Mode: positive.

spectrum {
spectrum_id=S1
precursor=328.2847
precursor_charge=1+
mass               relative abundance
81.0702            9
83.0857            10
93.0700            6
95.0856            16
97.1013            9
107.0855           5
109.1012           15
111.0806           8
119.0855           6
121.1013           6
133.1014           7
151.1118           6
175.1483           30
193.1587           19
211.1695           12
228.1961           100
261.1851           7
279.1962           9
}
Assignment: The ion is C19H38NO3+. A better scan would help confirm this. Retention time: 10.3 min.
Fragment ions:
228.1961 C13H26NO2+
211.1695 C13H23O2+
175.1483 C13H19+
151.1118 C10H15O+
133.1014 C10H13+
121.1013 C9H13+
119.0855 C9H11+
111.0806 C7H11O+
109.1012 C8H13+
107.0855 C8H11+
97.1013 C7H13+
95.0856 C7H11+
93.0700 C7H9+
83.0857 C6H11+
81.0702 C6H9+

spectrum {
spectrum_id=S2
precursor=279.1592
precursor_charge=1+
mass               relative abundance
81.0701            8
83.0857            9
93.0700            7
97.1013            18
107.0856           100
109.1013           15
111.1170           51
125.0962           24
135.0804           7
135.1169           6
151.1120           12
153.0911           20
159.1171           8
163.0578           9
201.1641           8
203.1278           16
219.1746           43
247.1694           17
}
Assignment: [M+H]+ of C16H22O4; a weak lead is 1-O-methyl 9-O-phenyl nonanedioate, COC(=O)CCCCCCCC(=O)Oc1ccccc1 or something close to it. Retention time: 10.3 min.
Fragment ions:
203.1278 C10H19O4+ loss of C6H4
201.1641 C15H21+ loss of CH2O4
159.1171 C12H15+
153.0911 C9H13O2+
151.1120 C10H15O+
135.1169 C10H15+
135.0804 C9H11O+
125.0962 C8H13O+
111.1170 C8H15+
109.1013 C8H13+
107.0856 C8H11+
97.1013 C7H13+
93.0700 C7H9+
83.0857 C6H11+
81.0701 C6H9+
Chance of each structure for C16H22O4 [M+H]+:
30% 1-O-methyl 9-O-phenyl nonanedioate, COC(=O)CCCCCCCC(=O)Oc1ccccc1
70% not listed

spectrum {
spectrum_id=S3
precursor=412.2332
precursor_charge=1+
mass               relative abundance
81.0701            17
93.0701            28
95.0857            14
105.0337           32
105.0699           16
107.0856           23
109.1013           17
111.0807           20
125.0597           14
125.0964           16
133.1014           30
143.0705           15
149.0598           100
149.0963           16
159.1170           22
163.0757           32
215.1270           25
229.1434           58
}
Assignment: Likely formula C21H30O7 ([M+NH4]+, ion C21H34NO7+). Retention time: 10.3 min.
Fragment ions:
229.1434 C12H21O4+
163.0757 C10H11O2+
159.1170 C12H15+
149.0963 C10H13O+
149.0598 C9H9O2+
143.0705 C7H11O3+
133.1014 C10H13+
125.0964 C8H13O+
125.0597 C7H9O2+
111.0807 C7H11O+
109.1013 C8H13+
107.0856 C8H11+
105.0699 C8H9+
105.0337 C7H5O+
95.0857 C7H11+
93.0701 C7H9+
81.0701 C6H9+

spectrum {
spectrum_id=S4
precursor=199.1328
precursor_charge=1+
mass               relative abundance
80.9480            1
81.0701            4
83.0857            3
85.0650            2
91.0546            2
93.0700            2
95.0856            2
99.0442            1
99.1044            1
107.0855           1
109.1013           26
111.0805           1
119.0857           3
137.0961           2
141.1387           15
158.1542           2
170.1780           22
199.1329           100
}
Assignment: Tentative composition C11H19O3+. Retention time: 10.4 min.

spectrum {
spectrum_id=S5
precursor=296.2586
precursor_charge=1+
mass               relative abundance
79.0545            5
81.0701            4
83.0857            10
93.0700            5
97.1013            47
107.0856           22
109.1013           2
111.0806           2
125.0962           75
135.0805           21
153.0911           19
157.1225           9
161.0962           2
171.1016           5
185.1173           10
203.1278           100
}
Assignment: The ion is C18H34NO2+. Retention time: 10.3 min.
Fragment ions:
157.1225 C9H17O2+
153.0911 C9H13O2+
135.0805 C9H11O+
125.0962 C8H13O+
107.0856 C8H11+
97.1013 C7H13+
93.0700 C7H9+
83.0857 C6H11+
79.0545 C6H7+

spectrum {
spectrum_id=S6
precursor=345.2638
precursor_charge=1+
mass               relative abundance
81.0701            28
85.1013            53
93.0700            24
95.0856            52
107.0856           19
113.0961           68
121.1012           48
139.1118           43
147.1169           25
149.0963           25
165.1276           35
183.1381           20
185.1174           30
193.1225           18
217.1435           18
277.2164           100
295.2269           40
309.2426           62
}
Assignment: A weak lead: FA 18:1;O3 methyl ester, C19H36O5, [M+H]+. Retention time: 10.2 min.
Fragment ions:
309.2426 C19H33O3+ loss of 2 H2O
295.2269 C18H31O3+ loss of CH6O2
277.2164 C18H29O2+ loss of CH8O3
217.1435 C11H21O4+
185.1174 C10H17O3+
183.1381 C11H19O2+
165.1276 C11H17O+
149.0963 C10H13O+
147.1169 C11H15+
139.1118 C9H15O+
121.1012 C9H13+
113.0961 C7H13O+
107.0856 C8H11+
95.0856 C7H11+
93.0700 C7H9+
85.1013 C6H13+
81.0701 C6H9+

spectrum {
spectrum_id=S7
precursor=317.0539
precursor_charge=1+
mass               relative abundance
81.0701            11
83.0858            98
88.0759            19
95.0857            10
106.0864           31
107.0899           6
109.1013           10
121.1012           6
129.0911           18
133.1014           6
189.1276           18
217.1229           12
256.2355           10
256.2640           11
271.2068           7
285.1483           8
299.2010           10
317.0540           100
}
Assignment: Small ions: 129.0911 C7H13O2+, 109.1013 C8H13+, 106.0864 C4H12NO2+, 95.0857 C7H11+, 88.0759 C4H10NO+, 83.0858 C6H11+, 81.0701 C6H9+. Formula candidates: C12H14ClN2O6+ (score 0.22, explains 61%). Retention time: 10.4 min.

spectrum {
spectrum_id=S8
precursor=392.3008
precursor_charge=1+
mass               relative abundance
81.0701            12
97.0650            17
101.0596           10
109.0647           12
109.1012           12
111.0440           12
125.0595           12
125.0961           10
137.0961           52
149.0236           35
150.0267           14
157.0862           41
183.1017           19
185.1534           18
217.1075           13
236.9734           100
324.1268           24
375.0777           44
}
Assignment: The ion is C20H42NO6+. A better scan would help confirm this. Retention time: 10.2 min.

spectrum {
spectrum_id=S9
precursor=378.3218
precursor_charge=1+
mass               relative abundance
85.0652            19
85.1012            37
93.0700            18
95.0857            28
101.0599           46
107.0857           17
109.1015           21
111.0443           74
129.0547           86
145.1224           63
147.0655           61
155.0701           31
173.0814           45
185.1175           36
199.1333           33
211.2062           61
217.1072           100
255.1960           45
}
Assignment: Small ions: 173.0814 C8H13O4+, 155.0701 C8H11O3+, 147.0655 C6H11O4+, 145.1224 C8H17O2+, 129.0547 C6H9O3+, 111.0443 C6H7O2+, 109.1015 C8H13+, 107.0857 C8H11+, 101.0599 C5H9O2+, 95.0857 C7H11+, 93.0700 C7H9+, 85.1012 C6H13+, 85.0652 C5H9O+. Retention time: 10.4 min.

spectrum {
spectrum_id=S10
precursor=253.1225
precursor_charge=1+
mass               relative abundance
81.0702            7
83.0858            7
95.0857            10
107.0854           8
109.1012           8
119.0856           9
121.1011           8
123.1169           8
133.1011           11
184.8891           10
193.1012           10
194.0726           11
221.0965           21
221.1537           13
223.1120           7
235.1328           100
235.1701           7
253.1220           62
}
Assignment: The ion is C17H17O2+. A better scan would help confirm this. Retention time: 10.4 min.

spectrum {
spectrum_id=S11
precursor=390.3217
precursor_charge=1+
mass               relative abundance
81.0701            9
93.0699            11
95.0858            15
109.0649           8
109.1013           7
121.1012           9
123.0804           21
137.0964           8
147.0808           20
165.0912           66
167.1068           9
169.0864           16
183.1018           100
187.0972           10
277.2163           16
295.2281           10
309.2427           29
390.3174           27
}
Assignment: Likely formula C21H40O5 ([M+NH4]+, ion C21H44NO5+). A better scan would help confirm this. Retention time: 10.2 min.
Fragment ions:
390.3174 C21H44NO5+ (precursor)
309.2427 C19H33O3+ loss of C2H11NO2
295.2281 C18H31O3+ loss of C3H13NO2
277.2163 C18H29O2+
187.0972 C9H15O4+
183.1018 C10H15O3+
169.0864 C9H13O3+
167.1068 C10H15O2+
165.0912 C10H13O2+
147.0808 C10H11O+
137.0964 C9H13O+
123.0804 C8H11O+
121.1012 C9H13+
109.1013 C8H13+
109.0649 C7H9O+
95.0858 C7H11+
93.0699 C7H9+
81.0701 C6H9+

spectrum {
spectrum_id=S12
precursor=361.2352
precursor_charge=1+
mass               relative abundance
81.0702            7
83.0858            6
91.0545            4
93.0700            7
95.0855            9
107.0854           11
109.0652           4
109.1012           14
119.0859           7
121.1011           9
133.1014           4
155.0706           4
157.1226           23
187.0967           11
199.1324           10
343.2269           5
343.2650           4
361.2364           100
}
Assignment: Tentative composition C20H34NaO4+. Retention time: 10.2 min.
Fragment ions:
361.2364 C20H34NaO4+ (precursor)
199.1324 C11H19O3+
187.0967 C9H15O4+
157.1226 C9H17O2+
155.0706 C8H11O3+
133.1014 C10H13+
121.1011 C9H13+
119.0859 C9H11+
109.1012 C8H13+
109.0652 C7H9O+
107.0854 C8H11+
95.0855 C7H11+
93.0700 C7H9+
91.0545 C7H7+
83.0858 C6H11+
81.0702 C6H9+

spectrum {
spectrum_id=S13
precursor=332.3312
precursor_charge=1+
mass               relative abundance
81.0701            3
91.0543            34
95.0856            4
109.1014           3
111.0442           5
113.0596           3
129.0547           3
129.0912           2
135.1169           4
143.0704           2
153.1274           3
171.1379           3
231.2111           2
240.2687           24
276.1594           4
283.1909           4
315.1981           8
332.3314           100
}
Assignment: [M]+ of C23H42N; a weak lead is Benzyl-dimethyl-tetradecylammonium, CCCCCCCCCCCCCC[N+](C)(C)Cc1ccccc1 or something close to it. Class: Benzene and substituted derivatives. Retention time: 10.2 min.
Fragment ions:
332.3314 C23H42N+ (precursor)
240.2687 C16H34N+ loss of C7H8
231.2111 C17H27+
135.1169 C10H15+
109.1014 C8H13+
95.0856 C7H11+
91.0543 C7H7+
81.0701 C6H9+
Chance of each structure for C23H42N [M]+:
56% Benzyl-dimethyl-tetradecylammonium, CCCCCCCCCCCCCC[N+](C)(C)Cc1ccccc1
44% not listed

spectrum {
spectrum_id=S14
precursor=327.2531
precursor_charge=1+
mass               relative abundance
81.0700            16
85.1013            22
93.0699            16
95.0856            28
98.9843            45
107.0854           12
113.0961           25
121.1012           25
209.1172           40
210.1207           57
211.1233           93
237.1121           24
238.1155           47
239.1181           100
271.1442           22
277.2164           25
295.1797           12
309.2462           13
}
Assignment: Likely formula C19H34O4 ([M+H]+, ion C19H35O4+). Some main peaks are unassigned, so the spectrum may be mixed. Retention time: 10.2 min.

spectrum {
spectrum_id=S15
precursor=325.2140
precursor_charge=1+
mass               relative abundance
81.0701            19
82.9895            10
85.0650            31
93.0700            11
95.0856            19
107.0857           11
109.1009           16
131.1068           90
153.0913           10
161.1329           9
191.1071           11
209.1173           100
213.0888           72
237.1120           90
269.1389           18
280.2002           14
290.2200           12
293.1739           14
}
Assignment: Tentative composition C15H34O5P+. A better scan would help confirm this. Retention time: 10.2 min.
Fragment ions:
213.0888 C7H18O5P+
161.1329 C12H17+
153.0913 C9H13O2+
131.1068 C7H15O2+
109.1009 C8H13+
107.0857 C8H11+
95.0856 C7H11+
93.0700 C7H9+
85.0650 C5H9O+
82.9895 H4O3P+
81.0701 C6H9+

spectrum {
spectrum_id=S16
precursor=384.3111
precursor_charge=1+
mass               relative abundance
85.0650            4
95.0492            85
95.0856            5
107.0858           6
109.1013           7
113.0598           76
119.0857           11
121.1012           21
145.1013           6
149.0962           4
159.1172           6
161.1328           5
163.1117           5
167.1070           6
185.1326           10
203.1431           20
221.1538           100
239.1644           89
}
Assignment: Formula candidates: C22H42NO4+ (score 0.72, explains 85%). The first would be C22H41NO4 as [M+H]+. If C22H42NO4+: peaks explained: 239.1644 C14H23O3+, 203.1431 C14H19O+, 185.1326 C14H17+, 167.1070 C10H15O2+, 163.1117 C11H15O+, 161.1328 C12H17+, 159.1172 C12H15+, 149.0962 C10H13O+, 145.1013 C11H13+, 121.1012 C9H13+, 119.0857 C9H11+, 113.0598 C6H9O2+, 109.1013 C8H13+, 107.0858 C8H11+, 95.0856 C7H11+, 95.0492 C6H7O+, 85.0650 C5H9O+. Retention time: 10.2 min.

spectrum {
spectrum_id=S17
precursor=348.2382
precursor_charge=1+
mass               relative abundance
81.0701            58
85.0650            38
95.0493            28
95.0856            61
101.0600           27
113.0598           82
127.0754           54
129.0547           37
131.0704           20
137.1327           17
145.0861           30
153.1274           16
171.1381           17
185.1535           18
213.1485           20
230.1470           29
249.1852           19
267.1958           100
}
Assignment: Likely formula C17H30O6 ([M+NH4]+, ion C17H34NO6+). Retention time: 10.4 min.
Fragment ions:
267.1958 C16H27O3+ loss of CH7NO3
249.1852 C16H25O2+ loss of CH9NO4
213.1485 C12H21O3+
185.1535 C11H21O2+
171.1381 C10H19O2+
153.1274 C10H17O+
145.0861 C7H13O3+
137.1327 C10H17+
131.0704 C6H11O3+
129.0547 C6H9O3+
127.0754 C7H11O2+
113.0598 C6H9O2+
101.0600 C5H9O2+
95.0856 C7H11+
95.0493 C6H7O+
85.0650 C5H9O+
81.0701 C6H9+

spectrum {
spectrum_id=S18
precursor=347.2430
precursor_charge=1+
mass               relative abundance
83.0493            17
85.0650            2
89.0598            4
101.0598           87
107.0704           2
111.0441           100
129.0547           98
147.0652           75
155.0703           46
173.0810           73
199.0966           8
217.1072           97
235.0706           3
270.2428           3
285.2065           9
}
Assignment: [M+H]+ of C18H34O6; a weak lead is 6-O-[2-(2-hydroxyethoxy)ethyl] 1-O-octyl hexanedioate, CCCCCCCCOC(=O)CCCCC(=O)OCCOCCO or something close to it. Class: Fatty Acyls. Retention time: 10.2 min.
Fragment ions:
285.2065 C16H29O4+ loss of C2H6O2
217.1072 C10H17O5+
173.0810 C8H13O4+
155.0703 C8H11O3+
147.0652 C6H11O4+
129.0547 C6H9O3+
111.0441 C6H7O2+
101.0598 C5H9O2+
83.0493 C5H7O+
Chance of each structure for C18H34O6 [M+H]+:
27% 6-O-[2-(2-hydroxyethoxy)ethyl] 1-O-octyl hexanedioate, CCCCCCCCOC(=O)CCCCC(=O)OCCOCCO
73% not listed

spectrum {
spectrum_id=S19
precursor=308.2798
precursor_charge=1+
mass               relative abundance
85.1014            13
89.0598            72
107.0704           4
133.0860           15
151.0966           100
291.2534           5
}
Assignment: [M+NH4]+ of C16H34O4; a weak lead is 2-[2-(2-decoxyethoxy)ethoxy]ethanol, CCCCCCCCCCOCCOCCOCCO or something close to it. Class: Organooxygen compounds. Retention time: 10.4 min.
Fragment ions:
291.2534 C16H35O4+ loss of NH3
151.0966 C6H15O4+
107.0704 C4H11O3+
85.1014 C6H13+
Chance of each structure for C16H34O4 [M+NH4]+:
56% 2-[2-(2-decoxyethoxy)ethoxy]ethanol, CCCCCCCCCCOCCOCCOCCO
11% 2-[2-[2-(8-methylnonoxy)ethoxy]ethoxy]ethanol, CC(C)CCCCCCCOCCOCCOCCO
33% not listed

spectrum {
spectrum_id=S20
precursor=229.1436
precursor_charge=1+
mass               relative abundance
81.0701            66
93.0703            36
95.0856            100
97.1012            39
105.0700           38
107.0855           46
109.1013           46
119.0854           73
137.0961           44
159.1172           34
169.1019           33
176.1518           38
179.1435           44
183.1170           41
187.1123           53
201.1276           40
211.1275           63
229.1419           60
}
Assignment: Likely formula C12H20O4 ([M+H]+, ion C12H21O4+). Retention time: 10.4 min.
Fragment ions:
229.1419 C12H21O4+ (precursor)
137.0961 C9H13O+ loss of C3H8O3
119.0854 C9H11+
109.1013 C8H13+
107.0855 C8H11+
105.0700 C8H9+
97.1012 C7H13+
95.0856 C7H11+
93.0703 C7H9+
81.0701 C6H9+

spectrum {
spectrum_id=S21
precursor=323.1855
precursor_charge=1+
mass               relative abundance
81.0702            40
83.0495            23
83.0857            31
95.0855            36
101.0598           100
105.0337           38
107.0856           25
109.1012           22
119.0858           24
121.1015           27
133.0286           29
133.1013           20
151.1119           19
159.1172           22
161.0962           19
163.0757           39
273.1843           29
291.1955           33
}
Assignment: Tentative composition C18H27O5+. A better scan would help confirm this. Retention time: 10.3 min.
Fragment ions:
163.0757 C10H11O2+
161.0962 C11H13O+
159.1172 C12H15+
151.1119 C10H15O+
133.1013 C10H13+
133.0286 C8H5O2+
121.1015 C9H13+
119.0858 C9H11+
109.1012 C8H13+
107.0856 C8H11+
105.0337 C7H5O+
101.0598 C5H9O2+
95.0855 C7H11+
83.0857 C6H11+
83.0495 C5H7O+
81.0702 C6H9+

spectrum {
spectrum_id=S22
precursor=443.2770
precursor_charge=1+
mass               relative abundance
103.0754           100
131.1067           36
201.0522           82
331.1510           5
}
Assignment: Tentative composition C20H44O8P+. Retention time: 10.2 min.
Fragment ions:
331.1510 C12H28O8P+
201.0522 C5H14O6P+
131.1067 C7H15O2+
103.0754 C5H11O2+

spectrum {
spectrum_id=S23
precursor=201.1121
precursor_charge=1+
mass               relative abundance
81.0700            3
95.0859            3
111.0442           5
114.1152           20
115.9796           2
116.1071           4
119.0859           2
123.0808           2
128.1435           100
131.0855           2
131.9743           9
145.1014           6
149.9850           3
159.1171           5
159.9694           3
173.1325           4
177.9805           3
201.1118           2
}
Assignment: Tentative composition C10H17O4+. Possibly formed in the source. Some main peaks are unassigned, so the spectrum may be mixed. Retention time: 10.3 min.

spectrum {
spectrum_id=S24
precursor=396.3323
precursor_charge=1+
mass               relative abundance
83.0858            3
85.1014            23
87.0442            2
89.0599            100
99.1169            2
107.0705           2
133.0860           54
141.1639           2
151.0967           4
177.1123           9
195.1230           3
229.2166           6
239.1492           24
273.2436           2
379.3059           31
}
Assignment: [M+NH4]+ of C20H42O6; a weak lead is 2-[2-[2-[2-(2-decoxyethoxy)ethoxy]ethoxy]ethoxy]ethanol, CCCCCCCCCCOCCOCCOCCOCCOCCO or something close to it. Class: Organooxygen compounds. Retention time: 10.4 min.
Fragment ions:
379.3059 C20H43O6+ loss of NH3
239.1492 C10H23O6+
177.1123 C8H17O4+
151.0967 C6H15O4+
133.0860 C6H13O3+
89.0599 C4H9O2+
85.1014 C6H13+
Chance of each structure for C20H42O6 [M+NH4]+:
51% 2-[2-[2-[2-(2-decoxyethoxy)ethoxy]ethoxy]ethoxy]ethanol, CCCCCCCCCCOCCOCCOCCOCCOCCO
6% CCCCC(C)CCCCOCCOCCOCCOCCOCCO
5% CCCCCCC(C)CCOCCOCCOCCOCCOCCO
4% CC(C)CCCCCCCOCCOCCOCCOCCOCCO
4% CCCCCC(C)CCCOCCOCCOCCOCCOCCO
30% not listed

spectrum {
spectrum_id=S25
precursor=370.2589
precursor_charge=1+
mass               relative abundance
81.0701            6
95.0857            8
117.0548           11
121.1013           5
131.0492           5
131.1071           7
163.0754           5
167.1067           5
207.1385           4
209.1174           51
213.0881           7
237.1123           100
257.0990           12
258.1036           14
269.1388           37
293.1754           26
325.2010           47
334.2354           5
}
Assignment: Tentative composition C20H36NO5+. Retention time: 10.2 min.
Fragment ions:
325.2010 C18H29O5+ loss of C2H7N
293.1754 C17H25O4+ loss of C3H11NO
269.1388 C14H21O5+
209.1174 C12H17O3+
207.1385 C13H19O2+
167.1067 C10H15O2+
163.0754 C10H11O2+
131.1071 C7H15O2+
131.0492 C9H7O+
121.1013 C9H13+
117.0548 C5H9O3+
95.0857 C7H11+
81.0701 C6H9+

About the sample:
Source given for the study: environmental samples
Mass spectrometer: Q Exactive
Run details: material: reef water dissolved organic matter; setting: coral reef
Dataset: Moorea2021 Diel PearlJam Recharge
Tags: Coral reefs, DOM
MassIVE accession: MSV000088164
